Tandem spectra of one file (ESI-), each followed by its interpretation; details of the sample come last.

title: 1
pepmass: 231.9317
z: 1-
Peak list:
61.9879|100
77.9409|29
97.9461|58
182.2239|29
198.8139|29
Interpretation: Reads as inorganic or metal-containing ion. A better scan would help confirm this. RT 391 s. Collision energy 35.

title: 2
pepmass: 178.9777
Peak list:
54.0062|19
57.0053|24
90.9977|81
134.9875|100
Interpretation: Reads as inorganic or metal-containing ion. A better scan would help confirm this. RT 392 s. Collision energy 35.

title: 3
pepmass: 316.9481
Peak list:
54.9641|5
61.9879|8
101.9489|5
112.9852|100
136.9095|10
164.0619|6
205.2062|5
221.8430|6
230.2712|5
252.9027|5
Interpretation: Reads as inorganic or metal-containing ion. RT 392 s. Collision energy 35.

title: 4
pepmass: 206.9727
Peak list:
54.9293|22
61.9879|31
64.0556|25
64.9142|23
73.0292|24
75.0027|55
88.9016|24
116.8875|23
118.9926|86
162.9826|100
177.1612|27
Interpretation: Reads as inorganic or metal-containing ion. A better scan would help confirm this. RT 392 s. Collision energy 35.

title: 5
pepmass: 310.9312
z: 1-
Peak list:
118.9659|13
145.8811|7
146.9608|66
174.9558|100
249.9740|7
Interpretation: Reads as inorganic or metal-containing ion. A better scan would help confirm this. RT 392 s. Collision energy 35.

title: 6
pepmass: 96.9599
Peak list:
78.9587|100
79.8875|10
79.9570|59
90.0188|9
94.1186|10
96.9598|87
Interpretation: Reads as inorganic or metal-containing ion. A better scan would help confirm this. The spectrum may be mixed. RT 392 s. Collision energy 35.

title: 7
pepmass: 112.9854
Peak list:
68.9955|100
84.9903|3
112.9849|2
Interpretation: [M-H]- of C2HF3O2; best candidate, uncertain: Trifluoroacetic acid, O=C(O)C(F)(F)F. RT 393 s. Collision energy 35.
Peak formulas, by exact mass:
68.9955 = CF3- loss of CO2
112.9849 = C2F3O2- (precursor)
Ranked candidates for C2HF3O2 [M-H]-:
Trifluoroacetic acid, O=C(O)C(F)(F)F 0.60
none of these 0.40

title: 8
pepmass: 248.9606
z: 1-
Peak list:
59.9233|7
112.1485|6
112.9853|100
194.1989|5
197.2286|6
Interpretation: Reads as inorganic or metal-containing ion. RT 393 s. Collision energy 35.

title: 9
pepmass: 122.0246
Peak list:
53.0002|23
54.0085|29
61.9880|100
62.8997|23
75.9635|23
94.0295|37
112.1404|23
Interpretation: Ion formula probably C6H4NO2-. A better scan would help confirm this. Some main peaks are unassigned, so the spectrum may be mixed. RT 394 s. Collision energy 35.

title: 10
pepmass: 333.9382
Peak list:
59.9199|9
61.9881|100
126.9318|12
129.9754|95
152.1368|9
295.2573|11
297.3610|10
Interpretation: Likely salt cluster ion: C4NO7F6Na2-. A better scan would help confirm this. RT 394 s. Collision energy 35.

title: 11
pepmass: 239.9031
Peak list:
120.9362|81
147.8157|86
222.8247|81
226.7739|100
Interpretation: Reads as inorganic or metal-containing ion. RT 394 s. Collision energy 35.

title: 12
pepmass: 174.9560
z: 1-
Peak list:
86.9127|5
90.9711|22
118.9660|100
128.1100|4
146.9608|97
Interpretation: Likely calcium adduct ion: CaC3H3O6-. RT 395 s. Collision energy 35.

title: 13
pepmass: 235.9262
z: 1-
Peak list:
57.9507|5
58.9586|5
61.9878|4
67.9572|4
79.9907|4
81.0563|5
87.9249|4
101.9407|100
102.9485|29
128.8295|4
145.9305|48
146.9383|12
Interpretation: Reads as inorganic or metal-containing ion. RT 395 s. Collision energy 35.

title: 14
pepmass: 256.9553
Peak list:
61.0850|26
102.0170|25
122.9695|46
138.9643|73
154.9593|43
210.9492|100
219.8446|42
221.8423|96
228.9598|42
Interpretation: Reads as inorganic or metal-containing ion. RT 396 s. Collision energy 35.

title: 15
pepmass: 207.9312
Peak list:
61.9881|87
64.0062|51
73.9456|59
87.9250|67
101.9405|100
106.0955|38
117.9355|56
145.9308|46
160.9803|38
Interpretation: Reads as inorganic or metal-containing ion. A better scan would help confirm this. RT 396 s. Collision energy 35.

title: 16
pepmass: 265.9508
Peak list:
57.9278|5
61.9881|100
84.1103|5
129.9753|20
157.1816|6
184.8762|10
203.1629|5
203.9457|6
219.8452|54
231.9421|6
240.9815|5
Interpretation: Likely salt cluster ion: C3H3NO9Na3-. RT 396 s. Collision energy 35.

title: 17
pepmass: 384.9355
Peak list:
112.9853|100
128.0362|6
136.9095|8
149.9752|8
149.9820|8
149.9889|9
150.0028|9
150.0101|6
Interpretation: Reads as inorganic or metal-containing ion. RT 396 s. Collision energy 35.

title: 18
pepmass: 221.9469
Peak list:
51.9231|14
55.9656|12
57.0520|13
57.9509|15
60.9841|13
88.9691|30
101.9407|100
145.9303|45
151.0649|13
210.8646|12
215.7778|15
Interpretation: Reads as inorganic or metal-containing ion. RT 397 s. Collision energy 35.

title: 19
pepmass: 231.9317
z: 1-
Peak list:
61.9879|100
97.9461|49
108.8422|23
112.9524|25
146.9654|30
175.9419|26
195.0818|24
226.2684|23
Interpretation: Reads as inorganic or metal-containing ion. RT 397 s. Collision energy 35.

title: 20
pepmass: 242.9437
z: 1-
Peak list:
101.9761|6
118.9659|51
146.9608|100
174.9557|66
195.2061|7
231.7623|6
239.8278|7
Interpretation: Reads as inorganic or metal-containing ion. A better scan would help confirm this. RT 397 s. Collision energy 35.

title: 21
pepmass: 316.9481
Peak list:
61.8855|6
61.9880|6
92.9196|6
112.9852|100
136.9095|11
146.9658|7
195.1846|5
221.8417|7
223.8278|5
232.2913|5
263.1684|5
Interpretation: Reads as inorganic or metal-containing ion. RT 397 s. Collision energy 35.

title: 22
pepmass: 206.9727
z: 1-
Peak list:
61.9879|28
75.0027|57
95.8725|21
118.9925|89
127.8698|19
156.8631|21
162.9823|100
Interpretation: Reads as inorganic or metal-containing ion. A better scan would help confirm this. RT 397 s. Collision energy 35.

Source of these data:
Sample origin: Vibrio cholerae
Acquired on: Thermo Fusion Orbitrap
Method: rp neg
Material: bacterial cells
Strain: N16961 background
Sample: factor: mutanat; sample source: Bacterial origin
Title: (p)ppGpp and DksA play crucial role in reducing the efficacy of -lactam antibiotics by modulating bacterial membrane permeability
